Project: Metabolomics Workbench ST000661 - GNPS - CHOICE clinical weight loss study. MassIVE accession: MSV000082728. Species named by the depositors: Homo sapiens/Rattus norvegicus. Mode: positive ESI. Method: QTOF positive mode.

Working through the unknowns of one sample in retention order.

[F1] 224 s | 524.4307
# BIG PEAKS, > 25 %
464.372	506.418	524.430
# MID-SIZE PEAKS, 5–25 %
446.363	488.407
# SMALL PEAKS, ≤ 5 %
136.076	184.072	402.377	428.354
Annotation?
Ion formula probably C31H58NO5+.

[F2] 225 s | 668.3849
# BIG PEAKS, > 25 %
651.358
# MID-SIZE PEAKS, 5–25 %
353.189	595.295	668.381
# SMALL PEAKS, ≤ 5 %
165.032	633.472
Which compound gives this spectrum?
Mass differences fit NH3 to 651.358. Candidate ion formulas, none certain: C31H58NO14+, score 0.85. Top candidate: [M+NH4]+ of C31H54O14. Under C31H58NO14+: assigned ions: 651.358 C31H55O14+, 595.295 C27H47O14+, 353.189 C26H25O+. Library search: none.

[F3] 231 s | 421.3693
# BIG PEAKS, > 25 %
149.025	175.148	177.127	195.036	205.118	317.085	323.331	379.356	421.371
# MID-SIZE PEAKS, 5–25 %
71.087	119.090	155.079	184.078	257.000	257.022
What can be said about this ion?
Ion formula probably C27H49O3+. A better scan would help confirm this.

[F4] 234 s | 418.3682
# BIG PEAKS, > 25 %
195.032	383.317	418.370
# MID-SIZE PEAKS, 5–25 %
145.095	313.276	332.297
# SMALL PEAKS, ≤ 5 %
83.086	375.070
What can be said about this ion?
Ion formula probably C27H48NO2+.

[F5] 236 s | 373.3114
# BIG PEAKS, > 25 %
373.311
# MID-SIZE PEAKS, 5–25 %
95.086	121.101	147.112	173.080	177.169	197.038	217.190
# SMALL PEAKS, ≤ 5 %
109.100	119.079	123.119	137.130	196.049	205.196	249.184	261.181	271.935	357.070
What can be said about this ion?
Fragments with one fitting formula: 121.101 C9H13+, 95.086 C7H11+. No confident formula. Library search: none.

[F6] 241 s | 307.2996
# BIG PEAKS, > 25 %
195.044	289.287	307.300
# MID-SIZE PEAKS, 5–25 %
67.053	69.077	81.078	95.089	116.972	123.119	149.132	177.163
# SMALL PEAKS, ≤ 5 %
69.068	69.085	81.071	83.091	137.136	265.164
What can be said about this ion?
Ion formula probably C21H39O+.

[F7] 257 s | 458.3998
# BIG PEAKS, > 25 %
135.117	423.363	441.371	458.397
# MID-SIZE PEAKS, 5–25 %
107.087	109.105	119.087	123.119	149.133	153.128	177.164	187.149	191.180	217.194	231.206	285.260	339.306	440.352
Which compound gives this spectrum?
Mass differences fit H2O + NH3 to 423.363. Fragments with one fitting formula: 153.128 C10H17O+, 149.133 C11H17+, 135.117 C10H15+. No confident formula. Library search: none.

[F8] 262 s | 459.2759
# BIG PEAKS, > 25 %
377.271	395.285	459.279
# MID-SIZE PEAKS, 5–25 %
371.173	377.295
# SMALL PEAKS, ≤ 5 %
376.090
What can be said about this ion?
Ion formula probably C27H40ClN2O2+. Confidence 0.51.
Peak formulas, by exact mass: m/z 459.279 C27H40ClN2O2+ (precursor) | m/z 377.295 C26H37N2+ loss of CH3ClO2 | m/z 377.271 C23H38ClN2+ loss of C4H2O2

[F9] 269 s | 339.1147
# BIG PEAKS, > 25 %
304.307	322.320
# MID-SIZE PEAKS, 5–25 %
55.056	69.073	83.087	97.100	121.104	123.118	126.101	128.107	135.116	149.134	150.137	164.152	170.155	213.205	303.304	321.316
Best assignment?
Fragments with one fitting formula: 128.107 C7H14NO+, 123.118 C9H15+. No confident formula. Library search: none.

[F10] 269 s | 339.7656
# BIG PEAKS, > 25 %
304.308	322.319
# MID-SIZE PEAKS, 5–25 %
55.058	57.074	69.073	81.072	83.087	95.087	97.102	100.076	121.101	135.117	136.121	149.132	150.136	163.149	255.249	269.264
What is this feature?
Fragments with one fitting formula: 135.117 C10H15+, 121.101 C9H13+, 100.076 C5H10NO+, 97.102 C7H13+. No confident formula. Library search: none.

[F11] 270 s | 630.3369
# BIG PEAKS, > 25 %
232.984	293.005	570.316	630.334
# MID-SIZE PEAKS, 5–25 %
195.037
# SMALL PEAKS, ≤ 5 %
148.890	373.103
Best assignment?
Mass differences fit C2H4O2 to 570.316. Candidate ion formulas, none certain: C29H54NNaO10P+, score 0.09. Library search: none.

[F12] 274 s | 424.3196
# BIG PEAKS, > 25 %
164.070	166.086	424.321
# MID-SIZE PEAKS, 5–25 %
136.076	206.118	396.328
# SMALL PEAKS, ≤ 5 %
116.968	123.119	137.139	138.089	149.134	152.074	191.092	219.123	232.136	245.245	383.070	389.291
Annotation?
Ion formula probably C28H42NO2+. Confidence 0.54.
Peak formulas, by exact mass: m/z 424.321 C28H42NO2+ (precursor) | m/z 396.328 C27H42NO+ loss of CO | m/z 206.118 C12H16NO2+ | m/z 166.086 C9H12NO2+ | m/z 136.076 C8H10NO+

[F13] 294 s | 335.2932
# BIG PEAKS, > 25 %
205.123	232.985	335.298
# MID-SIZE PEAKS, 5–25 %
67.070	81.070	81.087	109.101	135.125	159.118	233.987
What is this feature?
Fragments with one fitting formula: 109.101 C8H13+, 81.070 C6H9+. No confident formula. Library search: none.

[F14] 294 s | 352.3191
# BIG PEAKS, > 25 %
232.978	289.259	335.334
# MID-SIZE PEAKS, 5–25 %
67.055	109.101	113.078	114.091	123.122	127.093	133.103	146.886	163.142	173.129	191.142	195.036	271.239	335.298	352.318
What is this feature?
Fragments with one fitting formula: 109.101 C8H13+, 67.055 C5H7+. No confident formula. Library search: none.

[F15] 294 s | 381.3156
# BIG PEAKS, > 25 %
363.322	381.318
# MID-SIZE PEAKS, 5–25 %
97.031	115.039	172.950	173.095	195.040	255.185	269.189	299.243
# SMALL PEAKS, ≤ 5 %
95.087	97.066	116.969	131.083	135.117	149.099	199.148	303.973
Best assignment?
Fragments with one fitting formula: 135.117 C10H15+, 115.039 C5H7O3+. No confident formula. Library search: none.

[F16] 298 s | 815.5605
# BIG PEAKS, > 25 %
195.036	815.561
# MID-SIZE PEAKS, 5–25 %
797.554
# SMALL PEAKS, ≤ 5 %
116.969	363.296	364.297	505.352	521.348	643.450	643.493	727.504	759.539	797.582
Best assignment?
Tentatively the lipid PC 36:4;O2 (C44H80NO10P, [M+H]+). What was isolated is the M+1 isotope of that ion. Confidence 0.51.

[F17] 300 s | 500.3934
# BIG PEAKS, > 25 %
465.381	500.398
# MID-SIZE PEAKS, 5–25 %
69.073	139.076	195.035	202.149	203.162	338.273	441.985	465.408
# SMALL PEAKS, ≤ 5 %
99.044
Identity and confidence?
Fragments with one fitting formula: 139.076 C8H11O2+, 99.044 C5H7O2+. No confident formula. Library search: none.

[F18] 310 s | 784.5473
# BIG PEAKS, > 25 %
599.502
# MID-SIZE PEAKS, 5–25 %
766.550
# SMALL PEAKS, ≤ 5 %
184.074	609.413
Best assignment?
Ion formula probably C43H79NO9P+. Confidence 0.61.
Peak formulas, by exact mass: m/z 599.502 C39H67O4+ | m/z 184.074 C5H15NO4P+

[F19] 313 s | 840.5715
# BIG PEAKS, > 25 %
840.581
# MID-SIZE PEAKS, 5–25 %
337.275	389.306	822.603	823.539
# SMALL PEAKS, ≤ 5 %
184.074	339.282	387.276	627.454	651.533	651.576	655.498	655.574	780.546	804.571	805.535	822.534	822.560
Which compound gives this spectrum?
Ion formula probably C46H83NO10P+. Confidence 0.56.
Peak formulas, by exact mass: m/z 840.581 C46H83NO10P+ (precursor) | m/z 805.535 C46H78O9P+ loss of H2O + NH3 | m/z 389.306 C25H41O3+ | m/z 387.276 C21H39O6+ | m/z 337.275 C21H37O3+ | m/z 184.074 C5H15NO4P+

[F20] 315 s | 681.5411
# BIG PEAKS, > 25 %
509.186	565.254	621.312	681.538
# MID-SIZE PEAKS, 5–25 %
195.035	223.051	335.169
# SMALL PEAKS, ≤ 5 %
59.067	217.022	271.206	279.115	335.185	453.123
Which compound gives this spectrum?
Ion formula probably C39H73N2O7+. This ion alone may not settle the call. Some main peaks are unassigned, so the spectrum may be mixed.

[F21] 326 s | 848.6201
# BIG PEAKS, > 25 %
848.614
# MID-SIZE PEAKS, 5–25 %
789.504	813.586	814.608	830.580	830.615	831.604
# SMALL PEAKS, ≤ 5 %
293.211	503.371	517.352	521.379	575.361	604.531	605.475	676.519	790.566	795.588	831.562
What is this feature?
Mass differences fit H2O to 830.615, H2O + NH3 to 813.586. No confident formula. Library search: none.

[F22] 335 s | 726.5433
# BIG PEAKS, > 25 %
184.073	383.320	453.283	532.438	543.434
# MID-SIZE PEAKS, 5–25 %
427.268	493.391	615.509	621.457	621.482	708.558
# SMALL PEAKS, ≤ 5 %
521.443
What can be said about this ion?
Ion formula probably C41H77NO7P+.

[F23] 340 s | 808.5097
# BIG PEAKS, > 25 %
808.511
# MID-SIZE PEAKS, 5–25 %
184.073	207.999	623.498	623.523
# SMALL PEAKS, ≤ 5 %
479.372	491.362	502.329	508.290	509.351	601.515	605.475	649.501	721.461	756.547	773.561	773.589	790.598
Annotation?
Ion C44H75NO10P+, likely [M+H]+ of C44H74NO10P; structure open. Likely class: Glycerophospholipids. Confidence 0.80.
Peak formulas, by exact mass: m/z 808.511 C44H75NO10P+ (precursor) | m/z 649.501 C39H69O7+ | m/z 623.523 C38H71O6+ | m/z 509.351 C32H47NO4+• | m/z 502.329 C26H49NO6P+ | m/z 491.362 C29H49NO5+• | m/z 479.372 C29H51O5+ | m/z 184.073 C5H15NO4P+

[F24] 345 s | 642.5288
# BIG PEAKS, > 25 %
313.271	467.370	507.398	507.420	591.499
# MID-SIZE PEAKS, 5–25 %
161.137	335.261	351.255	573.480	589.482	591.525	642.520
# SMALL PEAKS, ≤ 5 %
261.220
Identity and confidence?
Ion formula probably C37H72NO7+. This ion alone may not settle the call.

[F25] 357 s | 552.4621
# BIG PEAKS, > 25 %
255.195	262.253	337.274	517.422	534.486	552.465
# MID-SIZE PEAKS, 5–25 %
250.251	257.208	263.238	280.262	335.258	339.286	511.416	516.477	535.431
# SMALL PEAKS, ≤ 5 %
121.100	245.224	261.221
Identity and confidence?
Ion formula C33H62NO5+; adduct and structure open. A better scan would help confirm this.
